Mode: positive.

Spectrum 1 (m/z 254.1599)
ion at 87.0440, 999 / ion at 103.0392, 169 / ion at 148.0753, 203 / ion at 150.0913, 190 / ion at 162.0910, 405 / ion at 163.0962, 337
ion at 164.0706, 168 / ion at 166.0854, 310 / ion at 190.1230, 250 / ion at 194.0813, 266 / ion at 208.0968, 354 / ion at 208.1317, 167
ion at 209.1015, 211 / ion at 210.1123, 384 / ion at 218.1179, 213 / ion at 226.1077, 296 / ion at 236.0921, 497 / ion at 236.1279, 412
Best ion formula, uncertain: C10H24NO6+. Another ion of the same compound would help confirm this. Retention 35 s.

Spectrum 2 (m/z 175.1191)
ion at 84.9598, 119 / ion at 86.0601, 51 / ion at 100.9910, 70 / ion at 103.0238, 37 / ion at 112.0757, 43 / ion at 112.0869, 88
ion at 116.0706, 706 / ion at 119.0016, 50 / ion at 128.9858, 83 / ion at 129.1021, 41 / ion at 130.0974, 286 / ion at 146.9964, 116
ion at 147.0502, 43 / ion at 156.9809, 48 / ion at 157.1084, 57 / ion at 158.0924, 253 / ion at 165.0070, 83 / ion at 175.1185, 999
Tentatively Arginine, NC(N)=NCCCC(N)C(=O)O or a related isomer (C6H14N4O2, [M+H]+). Confidence 0.56. Retention 24 s.
Structure candidates for C6H14N4O2 [M+H]+, most likely first: 0.48 Arginine, NC(N)=NCCCC(N)C(=O)O; 0.52 something else
Annotated peaks: 86.0601 C4H8NO+ (C2H7N3O lost); 112.0869 C5H10N3+ (CH5NO2 lost); 116.0706 C5H10NO2+ (CH5N3 lost); 130.0974 C5H12N3O+ (CH3NO lost); 157.1084 C6H13N4O+ (H2O lost); 158.0924 C6H12N3O2+ (NH3 lost); 175.1185 C6H15N4O2+ (precursor)

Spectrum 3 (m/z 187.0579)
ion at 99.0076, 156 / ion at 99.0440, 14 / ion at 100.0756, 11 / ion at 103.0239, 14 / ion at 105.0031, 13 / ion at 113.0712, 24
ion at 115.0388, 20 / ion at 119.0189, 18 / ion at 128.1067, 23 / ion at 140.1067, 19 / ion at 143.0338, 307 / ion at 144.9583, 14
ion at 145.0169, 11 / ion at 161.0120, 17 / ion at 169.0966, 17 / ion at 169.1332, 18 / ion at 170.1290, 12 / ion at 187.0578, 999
Best ion formula, uncertain: C6H12NaO5+. Another ion of the same compound would help confirm this. Retention 26 s.

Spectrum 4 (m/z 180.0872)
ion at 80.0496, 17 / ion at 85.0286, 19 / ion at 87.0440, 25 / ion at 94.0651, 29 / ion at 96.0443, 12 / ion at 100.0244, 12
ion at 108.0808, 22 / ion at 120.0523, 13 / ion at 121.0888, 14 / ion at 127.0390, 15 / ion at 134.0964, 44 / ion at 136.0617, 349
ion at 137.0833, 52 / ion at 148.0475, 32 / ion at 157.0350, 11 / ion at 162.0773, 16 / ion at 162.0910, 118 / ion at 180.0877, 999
Best ion formula, uncertain: C7H10N5O+. Confidence 0.61. Retention 26 s.
Structure candidates for C7H9N5O [M+H]+, most likely first: 0.29 2-(6-aminopurin-9-yl)ethanol, Nc1ncnc2c1ncn2CCO; 0.11 2-(6-imino-7H-purin-1-yl)ethanol, N=c1c2[nH]cnc2ncn1CCO; 0.60 something else
Annotated peaks: 80.0496 C5H6N+; 136.0617 C5H6N5+ (C2H4O lost); 162.0773 C7H8N5+ (H2O lost); 180.0877 C7H10N5O+ (precursor)

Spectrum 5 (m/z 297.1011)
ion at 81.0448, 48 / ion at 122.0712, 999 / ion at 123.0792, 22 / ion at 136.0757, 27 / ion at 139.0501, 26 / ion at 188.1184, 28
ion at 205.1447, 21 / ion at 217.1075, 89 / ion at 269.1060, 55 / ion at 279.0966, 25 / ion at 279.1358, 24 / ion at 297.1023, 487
Best ion formula, uncertain: C12H17N4O3S+. Confidence 0.78. Retention 28 s.
Annotated peaks: 81.0448 C4H5N2+; 122.0712 C6H8N3+; 217.1075 C11H13N4O+ (CH4O2S lost); 269.1060 C11H17N4O2S+ (CO lost); 297.1023 C12H17N4O3S+ (precursor)

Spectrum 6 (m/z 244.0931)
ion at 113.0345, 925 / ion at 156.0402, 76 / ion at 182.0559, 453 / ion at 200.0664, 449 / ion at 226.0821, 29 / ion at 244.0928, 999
Best ion formula, uncertain: C9H14N3O5+. This scan alone may not settle the call. Confidence 0.75. Retention 28 s.
Annotated peaks: 113.0345 C4H5N2O2+; 156.0402 C5H6N3O3+ (C4H8O2 lost); 182.0559 C7H8N3O3+ (C2H6O2 lost); 200.0664 C7H10N3O4+ (C2H4O lost); 244.0928 C9H14N3O5+ (precursor)

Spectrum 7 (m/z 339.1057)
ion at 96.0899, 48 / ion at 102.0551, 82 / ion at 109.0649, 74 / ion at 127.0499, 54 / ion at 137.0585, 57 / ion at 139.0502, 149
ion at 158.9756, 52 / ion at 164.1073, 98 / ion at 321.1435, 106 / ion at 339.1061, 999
Composition C14H20NaO8+; not identified further. Another ion of the same compound would help confirm this. Retention 34 s.

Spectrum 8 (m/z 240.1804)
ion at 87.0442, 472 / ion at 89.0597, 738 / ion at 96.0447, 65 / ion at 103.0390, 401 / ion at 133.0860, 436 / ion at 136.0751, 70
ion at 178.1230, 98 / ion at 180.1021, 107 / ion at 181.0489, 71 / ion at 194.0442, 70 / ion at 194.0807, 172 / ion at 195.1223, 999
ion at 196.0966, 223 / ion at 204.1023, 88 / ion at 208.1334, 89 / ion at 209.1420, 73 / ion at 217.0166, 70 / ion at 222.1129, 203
Best ion formula, uncertain: C10H26NO5+. Confidence 0.64. Retention 34 s.
Structure candidates for C10H22O5 [M+NH4]+, most likely first: 0.27 3,6,9,12-Tetraoxatetradecan-1-ol, CCOCCOCCOCCOCCO; 0.73 something else
Annotated peaks: 87.0442 C4H7O2+; 89.0597 C4H9O2+; 103.0390 C4H7O3+; 195.1223 C8H19O5+ (C2H7N lost)

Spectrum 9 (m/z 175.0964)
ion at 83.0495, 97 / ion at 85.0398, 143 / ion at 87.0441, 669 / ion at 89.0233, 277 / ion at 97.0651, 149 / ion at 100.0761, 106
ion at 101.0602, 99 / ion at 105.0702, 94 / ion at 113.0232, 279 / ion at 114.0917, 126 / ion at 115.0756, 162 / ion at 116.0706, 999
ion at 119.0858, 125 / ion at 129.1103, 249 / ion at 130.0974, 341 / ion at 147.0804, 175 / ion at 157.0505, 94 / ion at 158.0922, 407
Best ion formula, uncertain: C8H15O4+. This scan alone may not settle the call. Retention 31 s.

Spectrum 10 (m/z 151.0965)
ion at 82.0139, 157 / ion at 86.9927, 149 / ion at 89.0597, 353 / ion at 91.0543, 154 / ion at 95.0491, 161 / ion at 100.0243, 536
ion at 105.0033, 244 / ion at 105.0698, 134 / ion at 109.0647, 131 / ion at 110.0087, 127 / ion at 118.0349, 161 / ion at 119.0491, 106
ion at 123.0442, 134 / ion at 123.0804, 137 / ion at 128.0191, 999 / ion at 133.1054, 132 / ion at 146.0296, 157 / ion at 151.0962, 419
Composition C6H15O4+; not identified further. Some main peaks are unassigned, so the spectrum may be mixed. Retention 27 s.

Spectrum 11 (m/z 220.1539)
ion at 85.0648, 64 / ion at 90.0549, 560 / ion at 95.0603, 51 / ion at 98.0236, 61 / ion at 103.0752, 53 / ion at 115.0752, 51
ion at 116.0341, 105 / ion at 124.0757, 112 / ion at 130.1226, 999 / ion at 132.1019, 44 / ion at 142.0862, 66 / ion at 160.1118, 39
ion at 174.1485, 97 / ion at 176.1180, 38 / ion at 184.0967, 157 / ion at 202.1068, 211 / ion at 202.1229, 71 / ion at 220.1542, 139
Ion C10H22NO4+, likely [M+H]+ of C10H21NO4; structure open. Likely class: Carboxylic acids and derivatives. Confidence 0.81. Retention 34 s.
Structure candidates for C10H21NO4 [M+H]+, most likely first: 0.13 CC(C)CC(C(=O)O)N(CCO)CCO (in silico); 0.04 CCC(C)C(C(=O)O)N(CCO)CCO (in silico); 0.83 something else
Annotated peaks: 85.0648 C5H9O+; 90.0549 C3H8NO2+; 98.0236 C4H4NO2+; 103.0752 C5H11O2+; 115.0752 C6H11O2+; 116.0341 C4H6NO3+; 124.0757 C7H10NO+ (C3H12O3 lost); 130.1226 C7H16NO+ (C3H6O3 lost); 132.1019 C6H14NO2+ (C4H8O2 lost); 142.0862 C7H12NO2+ (C3H10O2 lost); 174.1485 C9H20NO2+ (CH2O2 lost); 220.1542 C10H22NO4+ (precursor)

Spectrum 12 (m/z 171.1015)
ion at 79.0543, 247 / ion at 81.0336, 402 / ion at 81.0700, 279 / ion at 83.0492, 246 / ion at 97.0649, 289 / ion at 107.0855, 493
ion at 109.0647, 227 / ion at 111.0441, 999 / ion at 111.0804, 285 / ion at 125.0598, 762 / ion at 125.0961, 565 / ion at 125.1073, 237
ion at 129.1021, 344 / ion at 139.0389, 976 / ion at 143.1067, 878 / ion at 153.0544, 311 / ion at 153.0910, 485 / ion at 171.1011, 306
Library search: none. No confident formula. Losses from the precursor: CO to 143.1067, CH2O2 to 125.0961, C2H6O to 125.0598, CH2O2 + H2O to 107.0855. Fragments with one fitting formula: 153.0910 C9H13O2+, 143.1067 C8H15O2+, 129.1021 C6H13N2O+, 125.1073 C7H13N2+, 125.0961 C8H13O+, 125.0598 C7H9O2+, 111.0804 C7H11O+, 111.0441 C6H7O2+, 109.0647 C7H9O+, 107.0855 C8H11+, 97.0649 C6H9O+, 83.0492 C5H7O+, 81.0700 C6H9+, 81.0336 C5H5O+, 79.0543 C6H7+. Retention 31 s.

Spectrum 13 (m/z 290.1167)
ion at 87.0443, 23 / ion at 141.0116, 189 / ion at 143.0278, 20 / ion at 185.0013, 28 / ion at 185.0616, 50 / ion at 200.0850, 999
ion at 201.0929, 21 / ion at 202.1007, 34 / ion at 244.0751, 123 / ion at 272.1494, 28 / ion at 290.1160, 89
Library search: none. Formula candidates: C11H20N3O4S+, score 0.87. If right, neutral C11H19N3O4S, [M+H]+. Assuming C11H20N3O4S+: peaks explained: 244.0751 C9H14N3O3S+, 200.0850 C8H14N3OS+, 141.0116 C5H5N2OS+. Losses from the precursor: C2H6O to 244.0751. Retention 27 s.

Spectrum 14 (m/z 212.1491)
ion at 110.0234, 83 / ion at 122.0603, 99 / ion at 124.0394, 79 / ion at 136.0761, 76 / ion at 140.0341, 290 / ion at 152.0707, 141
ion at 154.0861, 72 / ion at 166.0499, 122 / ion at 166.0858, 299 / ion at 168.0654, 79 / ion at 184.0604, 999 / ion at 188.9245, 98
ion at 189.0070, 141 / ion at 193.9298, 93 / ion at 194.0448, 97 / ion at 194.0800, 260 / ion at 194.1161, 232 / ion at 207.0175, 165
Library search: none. No confident formula. Retention 34 s.

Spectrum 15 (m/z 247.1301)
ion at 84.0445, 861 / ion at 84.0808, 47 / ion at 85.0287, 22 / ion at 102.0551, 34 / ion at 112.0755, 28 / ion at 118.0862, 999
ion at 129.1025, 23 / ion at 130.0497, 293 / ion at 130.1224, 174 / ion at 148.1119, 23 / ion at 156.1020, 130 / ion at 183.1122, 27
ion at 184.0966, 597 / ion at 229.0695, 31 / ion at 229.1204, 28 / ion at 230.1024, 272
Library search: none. No confident formula. Losses from the precursor: NH3 to 230.1024. Fragments with one fitting formula: 156.1020 C8H14NO2+, 130.1224 C7H16NO+, 130.0497 C5H8NO3+, 118.0862 C5H12NO2+, 84.0445 C4H6NO+. Retention 31 s.

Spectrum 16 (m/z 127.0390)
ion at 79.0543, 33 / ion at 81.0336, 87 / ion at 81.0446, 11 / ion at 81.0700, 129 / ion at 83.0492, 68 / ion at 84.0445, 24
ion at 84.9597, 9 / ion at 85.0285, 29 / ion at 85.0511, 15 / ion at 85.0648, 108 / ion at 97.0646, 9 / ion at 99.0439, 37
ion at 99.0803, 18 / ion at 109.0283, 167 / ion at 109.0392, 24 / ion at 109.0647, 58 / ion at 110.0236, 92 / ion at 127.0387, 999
Composition C6H7O3+; not identified further. Retention 32 s.

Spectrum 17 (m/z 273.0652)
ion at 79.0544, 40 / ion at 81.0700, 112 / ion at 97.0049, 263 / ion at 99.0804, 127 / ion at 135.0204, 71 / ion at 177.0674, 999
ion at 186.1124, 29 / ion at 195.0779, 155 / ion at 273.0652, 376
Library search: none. Formula candidates: C8H19O6P2+, score 0.72. If right, neutral C8H18O6P2, [M+H]+. Assuming C8H19O6P2+: fragments: 177.0674 C7H14O3P+, 135.0204 C4H8O3P+, 99.0804 C6H11O+, 97.0049 CH6O3P+, 81.0700 C6H9+, 79.0544 C6H7+. Retention 36 s.

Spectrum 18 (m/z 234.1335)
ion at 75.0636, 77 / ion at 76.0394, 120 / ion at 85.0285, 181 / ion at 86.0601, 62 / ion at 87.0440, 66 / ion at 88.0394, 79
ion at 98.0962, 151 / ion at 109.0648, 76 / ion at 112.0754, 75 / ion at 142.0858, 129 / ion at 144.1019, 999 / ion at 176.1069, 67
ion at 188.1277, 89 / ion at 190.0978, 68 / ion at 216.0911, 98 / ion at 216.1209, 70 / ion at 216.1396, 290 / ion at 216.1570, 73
Ion C10H20NO5+, likely [M+H]+ of C10H19NO5; structure open. Likely class: Carboxylic acids and derivatives. Confidence 0.88. Retention 37 s.
Structure candidates for C10H19NO5 [M+H]+, most likely first: 0.21 CC(C)CC(NC(C(=O)O)C(C)O)C(=O)O; 0.79 something else
Annotated peaks: 76.0394 C2H6NO2+; 85.0285 C4H5O2+; 86.0601 C4H8NO+; 87.0440 C4H7O2+; 88.0394 C3H6NO2+; 98.0962 C6H12N+; 109.0648 C7H9O+; 112.0754 C6H10NO+; 142.0858 C7H12NO2+ (C3H8O3 lost); 144.1019 C7H14NO2+ (C3H6O3 lost); 188.1277 C9H18NO3+ (CH2O2 lost)

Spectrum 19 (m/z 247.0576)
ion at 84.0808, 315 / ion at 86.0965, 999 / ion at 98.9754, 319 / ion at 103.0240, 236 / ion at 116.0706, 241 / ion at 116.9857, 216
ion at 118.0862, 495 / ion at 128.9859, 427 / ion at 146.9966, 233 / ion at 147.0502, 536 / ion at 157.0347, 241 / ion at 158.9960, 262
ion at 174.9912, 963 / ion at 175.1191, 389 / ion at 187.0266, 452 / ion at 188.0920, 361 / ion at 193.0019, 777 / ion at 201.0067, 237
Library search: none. No confident formula. Fragments with one fitting formula: 118.0862 C5H12NO2+, 116.0706 C5H10NO2+, 86.0965 C5H12N+, 84.0808 C5H10N+. Retention 22 s.

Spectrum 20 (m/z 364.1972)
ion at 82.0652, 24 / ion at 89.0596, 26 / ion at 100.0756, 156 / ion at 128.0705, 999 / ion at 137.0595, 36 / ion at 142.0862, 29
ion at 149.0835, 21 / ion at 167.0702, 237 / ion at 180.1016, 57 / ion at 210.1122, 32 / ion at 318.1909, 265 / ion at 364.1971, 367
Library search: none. Formula candidates: C16H30NO8+, score 0.85. Assuming C16H30NO8+: fragments: 318.1909 C15H28NO6+, 180.1016 C10H14NO2+, 167.0702 C9H11O3+, 128.0705 C6H10NO2+, 100.0756 C5H10NO+. Losses from the precursor: CH2O2 to 318.1909. Retention 37 s.

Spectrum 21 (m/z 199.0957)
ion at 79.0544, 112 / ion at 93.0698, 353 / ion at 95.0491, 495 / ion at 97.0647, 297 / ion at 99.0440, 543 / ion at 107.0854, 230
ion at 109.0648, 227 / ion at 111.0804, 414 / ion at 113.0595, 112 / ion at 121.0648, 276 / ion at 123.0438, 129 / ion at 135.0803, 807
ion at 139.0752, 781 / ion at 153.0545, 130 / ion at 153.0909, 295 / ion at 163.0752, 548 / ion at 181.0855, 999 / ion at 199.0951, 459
Ion C10H15O4+, likely [M+H]+ of C10H14O4; structure open. Confidence 0.87. Retention 36 s.
Annotated peaks: 79.0544 C6H7+; 93.0698 C7H9+; 95.0491 C6H7O+; 97.0647 C6H9O+; 99.0440 C5H7O2+; 107.0854 C8H11+ (C2H4O4 lost); 109.0648 C7H9O+ (C3H6O3 lost); 111.0804 C7H11O+ (C3H4O3 lost); 113.0595 C6H9O2+ (C4H6O2 lost); 121.0648 C8H9O+ (C2H6O3 lost); 123.0438 C7H7O2+ (C3H8O2 lost); 135.0803 C9H11O+ (CH2O2 + H2O lost); 139.0752 C8H11O2+ (C2H4O2 lost); 153.0545 C8H9O3+ (C2H6O lost); 153.0909 C9H13O2+ (CH2O2 lost); 163.0752 C10H11O2+ (2 H2O lost); 181.0855 C10H13O3+ (H2O lost); 199.0951 C10H15O4+ (precursor)

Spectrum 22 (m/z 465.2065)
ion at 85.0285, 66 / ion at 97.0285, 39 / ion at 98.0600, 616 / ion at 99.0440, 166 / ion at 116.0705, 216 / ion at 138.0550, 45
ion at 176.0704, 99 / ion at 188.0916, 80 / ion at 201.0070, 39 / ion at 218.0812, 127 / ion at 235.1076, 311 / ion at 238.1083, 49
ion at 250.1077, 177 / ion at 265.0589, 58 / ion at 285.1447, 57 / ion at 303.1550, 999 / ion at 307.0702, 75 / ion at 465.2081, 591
Tentatively COC1=C(NC(CCC(N)=O)COC2OC(CO)C(O)C(O)C2O)CC(O)(CO)CC1=O or a related isomer (C19H32N2O11, [M+H]+). Confidence 0.51. Retention 23 s.
Structure candidates for C19H32N2O11 [M+H]+, most likely first: 0.26 COC1=C(NC(CCC(N)=O)COC2OC(CO)C(O)C(O)C2O)CC(O)(CO)CC1=O; 0.13 COC1=C(NC(CCC(N)=O)COC2C(CO)OC(O)C(O)C2O)CC(O)(CO)CC1=O; 0.61 something else
Annotated peaks: 85.0285 C4H5O2+; 98.0600 C5H8NO+; 99.0440 C5H7O2+; 116.0705 C5H10NO2+; 138.0550 C7H8NO2+; 176.0704 C10H10NO2+; 188.0916 C8H14NO4+; 218.0812 C12H12NO3+; 235.1076 C12H15N2O3+; 238.1083 C12H16NO4+; 250.1077 C13H16NO4+; 285.1447 C13H21N2O5+; 303.1550 C13H23N2O6+; 465.2081 C19H33N2O11+ (precursor)

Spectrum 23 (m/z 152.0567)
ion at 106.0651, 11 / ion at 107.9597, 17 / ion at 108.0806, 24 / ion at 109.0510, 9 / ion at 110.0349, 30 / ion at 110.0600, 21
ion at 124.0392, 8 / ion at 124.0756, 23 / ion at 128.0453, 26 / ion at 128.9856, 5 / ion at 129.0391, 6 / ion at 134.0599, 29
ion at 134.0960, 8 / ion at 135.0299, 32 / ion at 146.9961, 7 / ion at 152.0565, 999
Composition C5H6N5O+; not identified further. Retention 30 s.

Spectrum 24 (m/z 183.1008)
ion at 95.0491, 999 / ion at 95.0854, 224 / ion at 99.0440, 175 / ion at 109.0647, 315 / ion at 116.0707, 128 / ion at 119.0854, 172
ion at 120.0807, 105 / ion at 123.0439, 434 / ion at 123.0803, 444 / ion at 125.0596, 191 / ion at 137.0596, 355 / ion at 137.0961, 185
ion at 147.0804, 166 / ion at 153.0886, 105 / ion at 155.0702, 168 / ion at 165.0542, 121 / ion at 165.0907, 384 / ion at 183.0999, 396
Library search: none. No confident formula. Losses from the precursor: H2O to 165.0907, CH2O2 to 137.0961, C2H6O to 137.0596, C2H4O2 to 123.0803. Fragments with one fitting formula: 155.0702 C8H11O3+, 137.0961 C9H13O+, 125.0596 C7H9O2+, 123.0803 C8H11O+, 123.0439 C7H7O2+, 120.0807 C8H10N+, 119.0854 C9H11+, 116.0707 C5H10NO2+, 109.0647 C7H9O+, 99.0440 C5H7O2+, 95.0854 C7H11+, 95.0491 C6H7O+. Retention 33 s.

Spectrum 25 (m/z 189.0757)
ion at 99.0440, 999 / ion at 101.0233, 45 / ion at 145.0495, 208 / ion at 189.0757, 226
Best ion formula, uncertain: C8H13O5+. Confidence 0.76. Retention 35 s.
Structure candidates, most likely first: 0.30 1,4,7-trioxacycloundecane-8,11-dione, O=C1CCC(=O)OCCOCCO1 as [M+H]+; 0.09 bis(2-hydroxyethyl) butanedioate, O=C(CCC(=O)OCCO)OCCO as [M+H-H2O]+; 0.61 something else
Annotated peaks: 99.0440 C5H7O2+ (C3H6O3 lost); 101.0233 C4H5O3+ (C4H8O2 lost); 145.0495 C6H9O4+ (C2H4O lost); 189.0757 C8H13O5+ (precursor)

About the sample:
Study organism: Homo sapiens
Instrument: Q Exactive
Setting: house
Material: surface swab
Extract: ethanol
Project: Homechem LCMS data
